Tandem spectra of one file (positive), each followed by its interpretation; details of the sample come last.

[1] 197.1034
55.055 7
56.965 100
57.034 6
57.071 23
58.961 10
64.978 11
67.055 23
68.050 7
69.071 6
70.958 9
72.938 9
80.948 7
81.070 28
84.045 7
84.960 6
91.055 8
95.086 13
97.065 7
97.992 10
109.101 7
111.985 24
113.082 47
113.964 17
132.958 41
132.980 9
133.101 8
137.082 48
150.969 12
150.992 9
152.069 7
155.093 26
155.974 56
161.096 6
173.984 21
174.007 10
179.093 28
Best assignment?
Best ion formula, uncertain: C8H13N4O2+. This spectrum alone may not be enough to confirm it. Much of the strong signal is not assigned to this ion. Elutes at 69.1 min.

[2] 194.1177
58.066 24 C3H8N+ (loss of C8H8O2)
107.049 17 C7H7O+ (loss of C4H9NO)
135.044 89 C8H7O2+ (loss of C3H9N)
194.117 100 C11H16NO2+ (precursor)
Best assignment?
[M]+ of C11H16NO2; best candidate, uncertain: (4-carboxyphenyl)methyl-trimethylazanium, C[N+](C)(C)Cc1ccc(C(=O)O)cc1. Elutes at 69.1 min.
Ranked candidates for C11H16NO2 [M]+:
  (4-carboxyphenyl)methyl-trimethylazanium, C[N+](C)(C)Cc1ccc(C(=O)O)cc1: 58%
  (3-carboxyphenyl)methyl-trimethylazanium, C[N+](C)(C)Cc1cccc(C(=O)O)c1: 6%
  other: 36%

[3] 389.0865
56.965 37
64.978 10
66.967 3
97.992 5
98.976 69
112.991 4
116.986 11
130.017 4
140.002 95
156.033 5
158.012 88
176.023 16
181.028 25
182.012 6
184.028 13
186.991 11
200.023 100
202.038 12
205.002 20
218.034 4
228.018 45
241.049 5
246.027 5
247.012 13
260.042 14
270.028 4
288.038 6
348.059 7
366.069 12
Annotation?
Probably not a sample metabolite as such: calcium adduct ion, CaC13H21N2O9+. Elutes at 69.1 min.

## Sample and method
Acquired on: Q Exactive Plus
Run type: blank
Study: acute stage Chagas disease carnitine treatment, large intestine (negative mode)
Keywords: Chagas disease, acute stage, Trypanosoma cruzi, carnitine, benznidazole
